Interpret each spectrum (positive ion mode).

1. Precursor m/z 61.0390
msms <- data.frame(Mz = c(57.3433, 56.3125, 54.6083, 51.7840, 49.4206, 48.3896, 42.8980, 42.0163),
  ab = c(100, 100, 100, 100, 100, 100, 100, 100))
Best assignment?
Tentative composition CH5N2O+. This scan alone may not settle the call. Some main peaks are unassigned, so the spectrum may be mixed. RT = 10.1 min Energy setting: 20.

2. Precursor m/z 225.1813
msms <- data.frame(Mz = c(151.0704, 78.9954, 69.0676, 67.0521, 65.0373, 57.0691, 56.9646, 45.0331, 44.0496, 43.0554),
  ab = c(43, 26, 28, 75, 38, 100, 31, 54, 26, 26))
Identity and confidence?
The ion is C14H25O2+. This scan alone may not settle the call. Estimated probability 0.96. RT = 10.0 min Energy setting: 20.
Peaks:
67.0521 = C5H7+
65.0373 = C5H5+
57.0691 = C4H9+
45.0331 = C2H5O+
43.0554 = C3H7+
Ranked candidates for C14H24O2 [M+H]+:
8% Neryl butyrate, CCCC(=O)OCC=C(C)CCC=C(C)C
7% 1,5-Dimethyl-1-vinylhex-4-enyl isobutyrate, C=CC(C)(CCC=C(C)C)OC(=O)C(C)C
5% Linalyl butyrate, C=CC(C)(CCC=C(C)C)OC(=O)CCC
80% not listed

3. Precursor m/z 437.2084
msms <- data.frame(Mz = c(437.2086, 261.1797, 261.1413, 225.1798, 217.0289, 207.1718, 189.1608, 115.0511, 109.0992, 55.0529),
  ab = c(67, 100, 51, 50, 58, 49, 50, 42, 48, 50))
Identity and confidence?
Neutral losses: C6H8O6 to 261.1797. Small ions: 55.0529 C4H7+. RT = 10.0 min Energy setting: 20.

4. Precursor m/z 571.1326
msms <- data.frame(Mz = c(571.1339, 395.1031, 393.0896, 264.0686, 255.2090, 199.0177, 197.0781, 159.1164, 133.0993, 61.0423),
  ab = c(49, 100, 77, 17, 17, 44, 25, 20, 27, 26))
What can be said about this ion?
Tentative composition C26H28NaO13+. This scan alone may not settle the call. RT = 10.0 min Energy setting: 20.

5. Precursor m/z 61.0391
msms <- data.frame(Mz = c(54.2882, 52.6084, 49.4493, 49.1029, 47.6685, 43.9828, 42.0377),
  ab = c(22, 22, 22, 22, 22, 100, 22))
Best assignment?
Tentative composition CH5N2O+. Some main peaks are unassigned, so the spectrum may be mixed. RT = 10.1 min Energy setting: 20.

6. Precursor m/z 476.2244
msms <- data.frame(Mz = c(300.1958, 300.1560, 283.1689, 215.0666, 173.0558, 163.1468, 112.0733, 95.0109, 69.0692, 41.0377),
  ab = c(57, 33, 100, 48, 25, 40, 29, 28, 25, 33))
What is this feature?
Neutral losses: C6H8O6 to 300.1958. Small ions: 69.0692 C5H9+, 41.0377 C3H5+. RT = 10.1 min Energy setting: 20.

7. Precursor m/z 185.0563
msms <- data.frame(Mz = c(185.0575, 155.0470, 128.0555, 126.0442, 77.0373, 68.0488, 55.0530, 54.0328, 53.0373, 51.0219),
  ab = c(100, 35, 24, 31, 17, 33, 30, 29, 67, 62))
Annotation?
Tentative composition C12H9O2+. This scan alone may not settle the call. Estimated probability 0.79. RT = 10.0 min Energy setting: 20.
Peaks:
185.0575 = C12H9O2+ (precursor)
155.0470 = C11H7O+ loss of CH2O
77.0373 = C6H5+
53.0373 = C4H5+
51.0219 = C4H3+

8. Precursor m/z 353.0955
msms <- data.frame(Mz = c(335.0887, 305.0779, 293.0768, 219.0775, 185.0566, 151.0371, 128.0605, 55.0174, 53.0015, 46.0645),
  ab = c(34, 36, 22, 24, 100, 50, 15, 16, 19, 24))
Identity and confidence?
Tentative composition C20H17O6+. This scan alone may not settle the call. Estimated probability 0.79. RT = 10.0 min Energy setting: 20.
Peaks:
335.0887 = C20H15O5+ loss of H2O
305.0779 = C19H13O4+ loss of CH4O2
293.0768 = C18H13O4+ loss of C2H4O2
219.0775 = C16H11O+
185.0566 = C12H9O2+
151.0371 = C8H7O3+
55.0174 = C3H3O+
53.0015 = C3HO+

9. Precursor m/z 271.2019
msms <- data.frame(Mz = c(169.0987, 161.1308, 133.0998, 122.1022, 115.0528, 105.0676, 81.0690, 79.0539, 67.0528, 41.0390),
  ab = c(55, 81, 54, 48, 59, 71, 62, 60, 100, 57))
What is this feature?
Small ions: 41.0390 C3H5+. Formula candidates: C19H27O+ (score 0.25, explains 60%). RT = 10.1 min Energy setting: 20.

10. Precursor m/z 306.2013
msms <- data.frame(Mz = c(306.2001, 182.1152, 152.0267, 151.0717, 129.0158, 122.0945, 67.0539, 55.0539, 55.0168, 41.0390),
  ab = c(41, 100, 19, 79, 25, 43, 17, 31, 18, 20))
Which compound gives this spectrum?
Tentative composition C18H28NO3+. This scan alone may not settle the call. Estimated probability 0.75. RT = 10.1 min Energy setting: 20.
Peaks:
182.1152 = C10H16NO2+
122.0945 = C8H12N+
67.0539 = C5H7+
55.0539 = C4H7+
55.0168 = C3H3O+
41.0390 = C3H5+

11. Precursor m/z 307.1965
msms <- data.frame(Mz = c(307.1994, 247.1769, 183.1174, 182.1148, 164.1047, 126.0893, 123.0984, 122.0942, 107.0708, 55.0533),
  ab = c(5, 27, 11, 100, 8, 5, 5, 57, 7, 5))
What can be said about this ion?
Tentative composition C17H27N2O3+. Estimated probability 0.51. RT = 10.0 min Energy setting: 20.
Peaks:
307.1994 = C17H27N2O3+ (precursor)
247.1769 = C15H23N2O+ loss of C2H4O2
182.1148 = C10H16NO2+
164.1047 = C10H14NO+
126.0893 = C7H12NO+
122.0942 = C8H12N+
107.0708 = C4H11O3+
55.0533 = C4H7+

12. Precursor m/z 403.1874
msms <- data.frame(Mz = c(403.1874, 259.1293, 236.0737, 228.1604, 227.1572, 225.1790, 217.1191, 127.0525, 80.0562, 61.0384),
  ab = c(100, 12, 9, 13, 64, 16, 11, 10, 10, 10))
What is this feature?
Neutral losses: C6H8O6 to 227.1572. RT = 10.0 min Energy setting: 20.

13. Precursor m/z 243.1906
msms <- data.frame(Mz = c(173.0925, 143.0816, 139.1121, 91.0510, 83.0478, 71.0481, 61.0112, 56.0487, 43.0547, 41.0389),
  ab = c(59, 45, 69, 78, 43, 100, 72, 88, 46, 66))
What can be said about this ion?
Small ions: 56.0487 C3H6N+, 43.0547 C3H7+, 41.0389 C3H5+. RT = 10.1 min Energy setting: 20.

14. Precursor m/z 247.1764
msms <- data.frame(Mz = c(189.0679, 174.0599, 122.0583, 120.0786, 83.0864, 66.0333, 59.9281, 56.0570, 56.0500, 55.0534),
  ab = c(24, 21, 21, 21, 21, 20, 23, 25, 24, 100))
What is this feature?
Small ions: 83.0864 C6H11+, 56.0500 C3H6N+, 55.0534 C4H7+. Formula candidates: C15H23N2O+ (score 0.19, explains 62%). RT = 10.0 min Energy setting: 20.

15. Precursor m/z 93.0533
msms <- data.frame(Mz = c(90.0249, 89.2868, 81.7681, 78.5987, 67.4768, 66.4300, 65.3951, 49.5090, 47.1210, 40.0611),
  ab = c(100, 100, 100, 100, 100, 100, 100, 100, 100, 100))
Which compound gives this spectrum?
Tentative composition C3H9O3+. This scan alone may not settle the call. Some main peaks are unassigned, so the spectrum may be mixed. RT = 10.1 min Energy setting: 20.

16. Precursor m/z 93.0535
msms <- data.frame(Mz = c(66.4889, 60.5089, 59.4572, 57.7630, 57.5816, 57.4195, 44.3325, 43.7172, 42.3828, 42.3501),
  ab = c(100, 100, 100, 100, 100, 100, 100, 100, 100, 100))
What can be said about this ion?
Tentative composition C3H9O3+. This scan alone may not settle the call. Some main peaks are unassigned, so the spectrum may be mixed. RT = 10.1 min Energy setting: 20.

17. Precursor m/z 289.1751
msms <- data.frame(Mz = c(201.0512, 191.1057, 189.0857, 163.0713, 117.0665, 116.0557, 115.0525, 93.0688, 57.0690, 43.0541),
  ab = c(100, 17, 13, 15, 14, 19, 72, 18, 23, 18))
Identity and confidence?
Tentative composition C18H25O3+. This scan alone may not settle the call. Some main peaks are unassigned, so the spectrum may be mixed. RT = 10.1 min Energy setting: 20.

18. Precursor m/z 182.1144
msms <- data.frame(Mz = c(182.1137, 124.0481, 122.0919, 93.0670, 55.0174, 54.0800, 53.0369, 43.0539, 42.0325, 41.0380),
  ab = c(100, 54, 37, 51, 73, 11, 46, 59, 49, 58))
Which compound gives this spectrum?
Small ions: 43.0539 C3H7+, 42.0325 C2H4N+, 41.0380 C3H5+. Formula candidates: C10H16NO2+ (score 0.28, explains 48%). RT = 10.0 min Energy setting: 20.

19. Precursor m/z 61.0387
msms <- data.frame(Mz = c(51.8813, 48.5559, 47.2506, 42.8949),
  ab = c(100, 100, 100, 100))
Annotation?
Tentative composition CH5N2O+. This scan alone may not settle the call. Some main peaks are unassigned, so the spectrum may be mixed. RT = 10.1 min Energy setting: 20.

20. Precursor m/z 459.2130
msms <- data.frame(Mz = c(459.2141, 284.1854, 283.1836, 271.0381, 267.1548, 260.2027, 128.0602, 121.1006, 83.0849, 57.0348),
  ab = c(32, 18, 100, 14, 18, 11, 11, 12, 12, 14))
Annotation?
Neutral losses: C6H8O6 to 283.1836. Small ions: 83.0849 C6H11+, 57.0348 C3H5O+. Formula candidates: C21H35N2O7S+ (score 0.10, explains 100%). RT = 10.0 min Energy setting: 20.

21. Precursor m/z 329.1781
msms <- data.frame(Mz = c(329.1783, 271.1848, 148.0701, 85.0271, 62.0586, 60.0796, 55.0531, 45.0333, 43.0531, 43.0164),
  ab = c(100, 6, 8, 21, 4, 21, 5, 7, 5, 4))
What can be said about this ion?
Small ions: 62.0586 C2H8NO+, 60.0796 C3H10N+, 55.0531 C4H7+, 45.0333 C2H5O+, 43.0531 C3H7+, 43.0164 C2H3O+. RT = 10.0 min Energy setting: 20.

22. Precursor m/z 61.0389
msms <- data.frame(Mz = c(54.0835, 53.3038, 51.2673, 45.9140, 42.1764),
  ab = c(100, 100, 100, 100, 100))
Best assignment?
Tentative composition CH5N2O+. This scan alone may not settle the call. Some main peaks are unassigned, so the spectrum may be mixed. RT = 10.1 min Energy setting: 20.

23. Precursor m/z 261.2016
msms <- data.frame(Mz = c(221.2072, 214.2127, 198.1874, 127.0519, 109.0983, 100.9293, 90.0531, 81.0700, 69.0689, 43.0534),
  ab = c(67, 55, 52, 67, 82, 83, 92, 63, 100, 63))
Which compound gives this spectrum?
Small ions: 69.0689 C5H9+, 43.0534 C3H7+. RT = 10.1 min Energy setting: 20.

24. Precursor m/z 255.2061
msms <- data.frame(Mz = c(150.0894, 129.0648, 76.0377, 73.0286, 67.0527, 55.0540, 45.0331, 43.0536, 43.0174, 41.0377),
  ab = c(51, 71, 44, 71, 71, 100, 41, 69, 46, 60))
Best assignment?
Small ions: 76.0377 C2H6NO2+, 73.0286 C3H5O2+, 55.0540 C4H7+, 45.0331 C2H5O+, 43.0536 C3H7+, 43.0174 C2H3O+, 41.0377 C3H5+. Formula candidates: C14H27N2O2+ (score 0.37, explains 74%). RT = 10.1 min Energy setting: 20.

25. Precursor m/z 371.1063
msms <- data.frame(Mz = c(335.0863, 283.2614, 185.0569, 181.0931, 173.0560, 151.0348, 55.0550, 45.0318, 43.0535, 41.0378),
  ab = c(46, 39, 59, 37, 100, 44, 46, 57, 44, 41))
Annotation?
Neutral losses: 2 H2O to 335.0863. Small ions: 55.0550 C4H7+, 45.0318 C2H5O+, 43.0535 C3H7+, 41.0378 C3H5+. Formula candidates: C15H19N2O9+ (score 0.29, explains 73%). RT = 10.0 min Energy setting: 20.

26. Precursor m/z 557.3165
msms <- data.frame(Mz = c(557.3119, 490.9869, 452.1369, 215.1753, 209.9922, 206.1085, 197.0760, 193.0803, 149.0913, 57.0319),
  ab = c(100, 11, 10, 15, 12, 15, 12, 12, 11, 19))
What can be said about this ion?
Small ions: 57.0319 C3H5O+. RT = 10.1 min Energy setting: 20.

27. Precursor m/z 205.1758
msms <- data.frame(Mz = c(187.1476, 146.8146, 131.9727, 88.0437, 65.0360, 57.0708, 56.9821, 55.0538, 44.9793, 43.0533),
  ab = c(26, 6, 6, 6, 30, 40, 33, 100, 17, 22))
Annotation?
Small ions: 57.0708 C4H9+. RT = 10.1 min Energy setting: 20.

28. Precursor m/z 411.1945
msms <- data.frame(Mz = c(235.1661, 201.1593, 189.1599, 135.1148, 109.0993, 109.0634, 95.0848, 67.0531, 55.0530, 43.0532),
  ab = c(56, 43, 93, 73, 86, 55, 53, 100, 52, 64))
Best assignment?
Tentative composition C21H31O8+. This scan alone may not settle the call. Estimated probability 0.73. RT = 10.0 min Energy setting: 20.
Peaks:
235.1661 = C15H23O2+
135.1148 = C10H15+
109.0993 = C8H13+
109.0634 = C7H9O+
95.0848 = C7H11+
67.0531 = C5H7+
55.0530 = C4H7+
43.0532 = C3H7+

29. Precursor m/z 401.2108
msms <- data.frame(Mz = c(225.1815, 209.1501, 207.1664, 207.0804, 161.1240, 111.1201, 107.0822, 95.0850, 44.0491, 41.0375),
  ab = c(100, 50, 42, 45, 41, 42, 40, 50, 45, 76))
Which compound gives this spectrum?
Tentative composition C20H33O8+. This scan alone may not settle the call. Some main peaks are unassigned, so the spectrum may be mixed. RT = 10.0 min Energy setting: 20.

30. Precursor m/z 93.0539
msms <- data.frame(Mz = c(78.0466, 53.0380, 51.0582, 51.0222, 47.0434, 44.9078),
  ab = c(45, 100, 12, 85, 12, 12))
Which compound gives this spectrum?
Tentative composition C3H9O3+. Some main peaks are unassigned, so the spectrum may be mixed. RT = 10.1 min Energy setting: 20.

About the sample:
Sample origin: Homo sapiens
Acquired on: Bruker TIMS tof MS
Study design: Evaluates filter aided sample preparation (FASP) as a way to isolate both protein and metabolite fractions from one urine sample. Metabolite profiles of FASP filtrate and FASP residue (concentrate) are compared with untreated raw urine by LC-MS.
Material: urine
Extract: untreated raw urine
Sample: factor: Metabolite peak Area; sample source: Urine; chromatography: Reversed phase; Bruker Intensity Solo 1.8 C18-2 (2.1 × 100 mm 1.8 μm 90 Å)
Data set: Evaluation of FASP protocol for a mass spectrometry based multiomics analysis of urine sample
